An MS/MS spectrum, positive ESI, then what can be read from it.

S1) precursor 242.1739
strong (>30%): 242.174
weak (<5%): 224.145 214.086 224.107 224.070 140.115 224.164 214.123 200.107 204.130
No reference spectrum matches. Formula: undetermined. Mass differences fit H2O to 224.164. Retention 5.0 min.

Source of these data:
Source given for the study: environmental samples
Mass spectrometer: LTQ Orbitrap Elite
Material: sea spray aerosol on filter
Data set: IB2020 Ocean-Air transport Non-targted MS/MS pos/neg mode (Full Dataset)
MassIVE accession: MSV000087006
